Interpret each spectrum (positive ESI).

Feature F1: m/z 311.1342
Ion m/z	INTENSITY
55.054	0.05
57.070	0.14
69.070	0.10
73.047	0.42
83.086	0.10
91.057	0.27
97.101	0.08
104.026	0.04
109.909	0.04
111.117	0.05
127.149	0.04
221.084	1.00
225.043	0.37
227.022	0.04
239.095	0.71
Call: Likely siloxane background ion. (p = 0.95). It comes off at 1358 s.

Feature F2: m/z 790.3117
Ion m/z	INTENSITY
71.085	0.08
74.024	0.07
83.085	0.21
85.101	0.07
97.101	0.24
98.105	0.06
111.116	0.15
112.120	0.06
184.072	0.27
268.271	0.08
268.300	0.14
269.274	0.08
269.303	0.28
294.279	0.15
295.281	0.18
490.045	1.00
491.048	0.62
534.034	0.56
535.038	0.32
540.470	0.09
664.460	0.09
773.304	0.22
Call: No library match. No confident formula. Low-mass fragments fit 111.116 C8H15+, 97.101 C7H13+, 85.101 C6H13+, 83.085 C6H11+, 74.024 C2H4NO2+, 71.085 C5H11+. It comes off at 1358 s.

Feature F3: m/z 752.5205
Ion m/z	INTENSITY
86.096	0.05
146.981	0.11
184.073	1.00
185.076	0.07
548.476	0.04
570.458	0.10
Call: Composition C40H76NNaO8P+; not identified further. Class: Glycerophospholipids. A better scan would help confirm this. (p = 0.93). It comes off at 1358 s.
Peak assignments: 86.096: C5H12N+ | 146.981: C2H5NaO4P+

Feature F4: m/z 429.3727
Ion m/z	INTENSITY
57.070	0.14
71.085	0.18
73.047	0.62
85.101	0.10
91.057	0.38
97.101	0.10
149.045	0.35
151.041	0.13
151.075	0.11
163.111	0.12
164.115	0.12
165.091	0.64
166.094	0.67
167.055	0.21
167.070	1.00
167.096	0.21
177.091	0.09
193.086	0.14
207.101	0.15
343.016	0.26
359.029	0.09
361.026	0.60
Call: Ion formula probably C29H49O2+. A better scan would help confirm this. Some main peaks are unassigned, so the spectrum may be mixed. It comes off at 1359 s.

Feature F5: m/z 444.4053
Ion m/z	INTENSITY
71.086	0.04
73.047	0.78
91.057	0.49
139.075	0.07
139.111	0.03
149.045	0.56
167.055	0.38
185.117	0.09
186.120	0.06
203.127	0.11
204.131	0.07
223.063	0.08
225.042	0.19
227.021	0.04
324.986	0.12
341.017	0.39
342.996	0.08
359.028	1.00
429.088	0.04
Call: Ion C26H54NO4+, likely [M+NH4]+ of C26H50O4; structure open. Some main peaks are unassigned, so the spectrum may be mixed. It comes off at 1360 s.

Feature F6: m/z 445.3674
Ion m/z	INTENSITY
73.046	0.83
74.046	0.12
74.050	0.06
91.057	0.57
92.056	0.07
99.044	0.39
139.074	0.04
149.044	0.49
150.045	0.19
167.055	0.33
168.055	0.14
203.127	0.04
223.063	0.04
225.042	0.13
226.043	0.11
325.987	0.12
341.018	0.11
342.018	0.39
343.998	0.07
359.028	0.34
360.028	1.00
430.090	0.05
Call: Likely siloxane background ion. A better scan would help confirm this. (p = 0.93). It comes off at 1363 s.

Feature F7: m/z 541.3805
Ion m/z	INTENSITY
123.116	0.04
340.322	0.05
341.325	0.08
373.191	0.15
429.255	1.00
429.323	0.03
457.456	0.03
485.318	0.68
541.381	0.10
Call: Ion formula probably C34H54O3P+. (p = 0.52). It comes off at 1365 s.
Peak assignments: 123.116: C9H15+ | 373.191: C22H30O3P+ (C12H24 lost) | 429.255: C26H38O3P+ (C8H16 lost) | 485.318: C30H46O3P+ (C4H8 lost) | 541.381: precursor

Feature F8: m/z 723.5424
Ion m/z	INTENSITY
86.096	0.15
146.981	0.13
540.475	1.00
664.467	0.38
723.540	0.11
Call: A weak lead: SM 34:2;O2, C39H77N2O6P, [M+Na]+. (p = 0.54). It comes off at 1366 s.
Peak assignments: 86.096: C5H12N+ | 146.981: C2H5NaO4P+ | 664.467: C36H68NNaO6P+ (C3H9N lost) | 723.540: precursor

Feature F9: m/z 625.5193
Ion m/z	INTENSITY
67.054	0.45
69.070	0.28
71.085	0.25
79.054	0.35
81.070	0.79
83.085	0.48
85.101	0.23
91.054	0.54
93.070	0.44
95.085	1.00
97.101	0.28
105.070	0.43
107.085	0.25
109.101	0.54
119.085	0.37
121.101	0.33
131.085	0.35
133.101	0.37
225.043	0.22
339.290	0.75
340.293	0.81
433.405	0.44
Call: Ion C41H69O4+, likely [M+H-H2O]+ of C41H70O5; structure open. Class: Glycerolipids. (p = 0.87). It comes off at 1366 s.
Peak assignments: 67.054: C5H7+ | 69.070: C5H9+ | 71.085: C5H11+ | 79.054: C6H7+ | 81.070: C6H9+ | 83.085: C6H11+ | 85.101: C6H13+ | 91.054: C7H7+ | 93.070: C7H9+ | 95.085: C7H11+ | 97.101: C7H13+ | 105.070: C8H9+ | 107.085: C8H11+ | 109.101: C8H13+ | 119.085: C9H11+ | 121.101: C9H13+ | 131.085: C10H11+ | 133.101: C10H13+

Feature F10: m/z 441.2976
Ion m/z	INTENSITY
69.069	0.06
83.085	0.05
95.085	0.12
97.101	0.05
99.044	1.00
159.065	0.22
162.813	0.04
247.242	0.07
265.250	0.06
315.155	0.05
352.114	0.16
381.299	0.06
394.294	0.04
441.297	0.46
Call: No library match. Formula candidates: C26H42NaO4+ 0.19. Low-mass fragments fit 159.065 C7H11O4+, 99.044 C5H7O2+, 97.101 C7H13+, 95.085 C7H11+, 83.085 C6H11+, 69.069 C5H9+. It comes off at 1366 s.

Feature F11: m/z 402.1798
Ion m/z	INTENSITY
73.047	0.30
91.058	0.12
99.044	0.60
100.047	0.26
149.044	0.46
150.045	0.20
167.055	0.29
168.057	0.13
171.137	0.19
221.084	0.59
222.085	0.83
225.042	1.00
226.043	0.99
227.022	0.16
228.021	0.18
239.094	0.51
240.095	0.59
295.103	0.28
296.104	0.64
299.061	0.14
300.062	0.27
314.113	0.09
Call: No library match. No confident formula. Low-mass fragments fit 171.137 C10H19O2+, 99.044 C5H7O2+. It comes off at 1367 s.

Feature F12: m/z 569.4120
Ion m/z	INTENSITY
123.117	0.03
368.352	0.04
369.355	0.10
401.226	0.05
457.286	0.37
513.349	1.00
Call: Ion formula probably C36H58O3P+. A better scan would help confirm this. (p = 0.68). It comes off at 1367 s.
Possible structures for C36H57O3P [M+H]+ (probability): 0.17 CCCCC(CC)COp1oc2c(C(C)(C)C)cc(C(C)(C)C)cc2c2cc(C(C)(C)C)cc(C(C)(C)C)c2o1 | 0.03 CCCCC(CC)COp1oc2c(C(C)(C)C)cc(CC(C)C)cc2c2cc(CC(C)C)cc(C(C)(C)C)c2o1 | 0.80 other
Peak assignments: 457.286: C28H42O3P+ (C8H16 lost) | 513.349: C32H50O3P+ (C4H8 lost)

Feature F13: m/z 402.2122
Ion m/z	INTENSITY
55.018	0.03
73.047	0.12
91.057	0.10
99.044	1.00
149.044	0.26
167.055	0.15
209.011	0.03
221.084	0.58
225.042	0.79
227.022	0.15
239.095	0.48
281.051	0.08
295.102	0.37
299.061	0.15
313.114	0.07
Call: Likely siloxane background ion. (p = 0.95). It comes off at 1368 s.

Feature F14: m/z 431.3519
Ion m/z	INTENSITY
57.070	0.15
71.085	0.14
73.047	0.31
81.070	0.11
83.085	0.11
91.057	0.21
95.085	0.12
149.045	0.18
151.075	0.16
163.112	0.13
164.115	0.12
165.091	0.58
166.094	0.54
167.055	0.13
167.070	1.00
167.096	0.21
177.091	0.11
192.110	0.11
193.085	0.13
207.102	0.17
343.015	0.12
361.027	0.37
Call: Ion formula probably C28H47O3+. A better scan would help confirm this. (p = 0.89). It comes off at 1368 s.
Peak assignments: 57.070: C4H9+ | 71.085: C5H11+ | 81.070: C6H9+ | 83.085: C6H11+ | 95.085: C7H11+ | 151.075: C9H11O2+ | 163.112: C11H15O+ | 165.091: C10H13O2+ | 167.070: C9H11O3+ | 177.091: C11H13O2+ | 193.085: C11H13O3+ | 207.102: C12H15O3+

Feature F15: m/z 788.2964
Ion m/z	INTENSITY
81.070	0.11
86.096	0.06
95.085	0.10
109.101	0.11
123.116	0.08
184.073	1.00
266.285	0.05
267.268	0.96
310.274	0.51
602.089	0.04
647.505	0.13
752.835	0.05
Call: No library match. No confident formula. Low-mass fragments fit 123.116 C9H15+, 109.101 C8H13+, 95.085 C7H11+, 86.096 C5H12N+, 81.070 C6H9+. It comes off at 1370 s.

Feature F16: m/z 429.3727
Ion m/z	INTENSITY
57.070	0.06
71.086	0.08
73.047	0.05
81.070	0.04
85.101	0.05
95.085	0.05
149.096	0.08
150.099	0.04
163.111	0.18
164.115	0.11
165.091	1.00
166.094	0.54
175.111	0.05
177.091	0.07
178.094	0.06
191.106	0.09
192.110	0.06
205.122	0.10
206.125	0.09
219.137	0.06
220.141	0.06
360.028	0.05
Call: Ion C29H49O2+, likely [M+H]+ of C29H48O2; structure open. Class: Prenol lipids. (p = 0.73). It comes off at 1370 s.
Possible structures for C29H48O2 [M+H]+ (probability): 0.13 Cc1c(C)c2c(c(C)c1O)C=CC(C)(CCCC(C)CCCC(C)CCCC(C)C)O2 | 0.03 C=C(C)C(CCC(C)CCCC(C)C)CCC1(C)CCc2c(C)c(O)c(C)c(C)c2O1 | 0.84 other
Peak assignments: 57.070: C4H9+ | 71.086: C5H11+ | 81.070: C6H9+ | 85.101: C6H13+ | 95.085: C7H11+ | 149.096: C10H13O+ | 163.111: C11H15O+ | 165.091: C10H13O2+ | 175.111: C12H15O+ | 177.091: C11H13O2+ | 191.106: C12H15O2+ | 205.122: C13H17O2+ | 219.137: C14H19O2+

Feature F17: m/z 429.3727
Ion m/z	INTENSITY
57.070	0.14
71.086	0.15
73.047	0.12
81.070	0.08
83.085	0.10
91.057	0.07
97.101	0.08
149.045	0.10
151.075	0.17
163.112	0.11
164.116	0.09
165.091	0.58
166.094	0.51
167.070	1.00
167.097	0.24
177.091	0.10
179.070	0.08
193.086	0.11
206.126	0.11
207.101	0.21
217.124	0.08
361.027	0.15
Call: Ion formula probably C29H49O2+. Some main peaks are unassigned, so the spectrum may be mixed. It comes off at 1373 s.

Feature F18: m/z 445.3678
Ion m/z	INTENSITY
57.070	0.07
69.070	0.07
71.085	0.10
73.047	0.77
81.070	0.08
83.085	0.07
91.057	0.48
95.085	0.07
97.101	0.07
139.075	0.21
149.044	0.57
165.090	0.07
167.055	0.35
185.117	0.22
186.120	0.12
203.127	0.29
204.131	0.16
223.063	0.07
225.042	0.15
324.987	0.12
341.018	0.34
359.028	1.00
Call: Likely siloxane background ion. (p = 0.95). It comes off at 1374 s.

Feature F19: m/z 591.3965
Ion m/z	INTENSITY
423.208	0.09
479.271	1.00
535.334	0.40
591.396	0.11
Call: Ion C38H56O3P+, likely [M+H]+ of C38H55O3P; structure open. Class: Benzene and substituted derivatives. (p = 0.82). It comes off at 1377 s.
Possible structures for C38H55O3P [M+H]+ (probability): 0.12 (4-tert-butylphenyl) bis(2,4-ditert-butylphenyl) phosphite, CC(C)(C)c1ccc(OP(Oc2ccc(C(C)(C)C)cc2C(C)(C)C)Oc2ccc(C(C)(C)C)cc2C(C)(C)C)cc1 | 0.88 other
Peak assignments: 423.208: C26H32O3P+ (C12H24 lost) | 479.271: C30H40O3P+ (C8H16 lost) | 535.334: C34H48O3P+ (C4H8 lost) | 591.396: precursor

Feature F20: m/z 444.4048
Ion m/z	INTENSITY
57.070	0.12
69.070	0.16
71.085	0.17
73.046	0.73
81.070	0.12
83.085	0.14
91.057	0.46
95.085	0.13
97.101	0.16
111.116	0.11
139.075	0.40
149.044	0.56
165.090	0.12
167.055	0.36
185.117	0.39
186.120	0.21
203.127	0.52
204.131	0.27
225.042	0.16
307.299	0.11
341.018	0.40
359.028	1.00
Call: Ion C26H54NO4+, likely [M+NH4]+ of C26H50O4; structure open. Some main peaks are unassigned, so the spectrum may be mixed. It comes off at 1377 s.

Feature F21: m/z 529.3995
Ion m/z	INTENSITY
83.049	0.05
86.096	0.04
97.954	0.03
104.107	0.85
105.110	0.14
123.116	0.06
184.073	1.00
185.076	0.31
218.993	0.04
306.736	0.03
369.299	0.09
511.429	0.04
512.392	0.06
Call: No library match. No confident formula. Low-mass fragments fit 123.116 C9H15+, 104.107 C5H14NO+, 83.049 C5H7O+. It comes off at 1377 s.

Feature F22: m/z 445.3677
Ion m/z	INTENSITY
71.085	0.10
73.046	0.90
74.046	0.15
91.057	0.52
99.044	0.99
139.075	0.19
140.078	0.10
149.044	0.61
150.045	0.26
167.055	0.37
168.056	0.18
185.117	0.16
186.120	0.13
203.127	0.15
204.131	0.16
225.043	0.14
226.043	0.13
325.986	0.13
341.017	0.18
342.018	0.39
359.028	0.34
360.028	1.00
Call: Likely siloxane background ion. A better scan would help confirm this. (p = 0.93). It comes off at 1378 s.

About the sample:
Organism: Homo sapiens
Mass spectrometer: Orbitrap Eclipse
This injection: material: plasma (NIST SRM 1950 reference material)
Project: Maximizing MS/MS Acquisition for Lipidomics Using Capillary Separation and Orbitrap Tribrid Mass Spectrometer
Tags: lipidomics, nanoLC, tribrid instrument
